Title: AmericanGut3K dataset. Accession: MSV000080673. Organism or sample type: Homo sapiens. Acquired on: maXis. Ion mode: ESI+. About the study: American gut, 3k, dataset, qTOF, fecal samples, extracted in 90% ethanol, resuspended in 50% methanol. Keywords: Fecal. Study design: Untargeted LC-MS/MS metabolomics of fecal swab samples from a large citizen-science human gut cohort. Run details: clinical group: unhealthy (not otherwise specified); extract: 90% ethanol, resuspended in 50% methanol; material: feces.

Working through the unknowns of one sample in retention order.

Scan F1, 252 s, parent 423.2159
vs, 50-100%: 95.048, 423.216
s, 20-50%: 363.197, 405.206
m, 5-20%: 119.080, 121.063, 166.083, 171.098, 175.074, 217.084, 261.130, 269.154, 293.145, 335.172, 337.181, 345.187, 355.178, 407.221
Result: Ion formula C26H31O5+; adduct and structure open. A better scan would help confirm this.

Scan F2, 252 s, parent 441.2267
vs, 50-100%: 95.048 [C6H7O+], 423.215 [C26H31O5+]
s, 20-50%: 337.178 [C22H25O3+], 405.204 [C26H29O4+], 424.221 [C26H32O5+•], 441.225 [C26H33O6+ (precursor)]
m, 5-20%: 157.101 [C12H13+], 159.080 [C11H11O+], 215.105 [C14H15O2+], 217.081, 217.124, 257.154 [C17H21O2+], 267.139, 273.184 [C18H25O2+], 301.183, 363.200, 377.209 [C25H29O3+], 381.205 [C24H29O4+]
Result: C26H33O6+; most likely C26H32O6 as [M+H]+. No structure assigned.
Candidates for C26H32O6 [M+H]+, with the chance of each: CC1(C)OC(=O)C=CC2(C)C1C(O)C(=O)C1(C)C2CCC2(C)C(c3ccoc3)CC3OC321 0.07; CC1(C)OC2CC(=O)OCC23C1CC(=O)C1(C)C3CCC2(C)C(c3ccoc3)CC3OC321 0.04; other 0.89

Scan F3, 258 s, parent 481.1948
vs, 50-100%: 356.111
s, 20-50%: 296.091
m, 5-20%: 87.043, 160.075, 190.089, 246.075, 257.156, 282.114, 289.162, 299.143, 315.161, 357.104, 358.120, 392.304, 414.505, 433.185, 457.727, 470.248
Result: Low-mass fragments fit 87.043 C4H7O2+.

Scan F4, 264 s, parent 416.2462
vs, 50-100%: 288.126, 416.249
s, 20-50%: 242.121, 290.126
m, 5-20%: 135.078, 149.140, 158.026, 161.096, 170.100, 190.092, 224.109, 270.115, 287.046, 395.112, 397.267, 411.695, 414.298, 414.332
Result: Candidate ion formulas, none certain: C21H38NO5S+ (57% of fragment height). If right, neutral C21H37NO5S, [M+H]+. Under C21H38NO5S+: assigned ions: 288.126 C13H22NO4S+, 270.115 C13H20NO3S+, 242.121 C12H20NO2S+, 224.109 C12H18NOS+, 170.100 C9H16NS+, 161.096 C11H13O+, 158.026 C6H8NO2S+.

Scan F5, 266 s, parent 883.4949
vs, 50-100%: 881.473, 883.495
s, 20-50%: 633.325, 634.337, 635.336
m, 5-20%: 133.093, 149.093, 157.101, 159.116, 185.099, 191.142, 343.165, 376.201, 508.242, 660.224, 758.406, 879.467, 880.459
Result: Low-mass fragments fit 159.116 C12H15+, 157.101 C12H13+.

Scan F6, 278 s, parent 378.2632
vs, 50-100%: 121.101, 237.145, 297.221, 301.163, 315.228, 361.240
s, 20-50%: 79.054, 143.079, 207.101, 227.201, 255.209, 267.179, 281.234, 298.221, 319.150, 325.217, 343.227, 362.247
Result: Ion formula C22H36NO4+; adduct and structure open. Some main peaks are unassigned, so the spectrum may be mixed.

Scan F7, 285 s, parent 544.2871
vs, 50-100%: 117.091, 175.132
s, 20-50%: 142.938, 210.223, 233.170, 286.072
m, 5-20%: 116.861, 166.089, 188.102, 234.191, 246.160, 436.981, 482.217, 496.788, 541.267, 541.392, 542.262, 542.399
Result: Low-mass fragments fit 117.091 C6H13O2+.

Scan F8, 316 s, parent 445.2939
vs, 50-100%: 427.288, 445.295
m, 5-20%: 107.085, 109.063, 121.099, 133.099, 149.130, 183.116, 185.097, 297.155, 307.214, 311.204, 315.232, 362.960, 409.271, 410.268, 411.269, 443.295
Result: Tentative composition C27H41O5+.
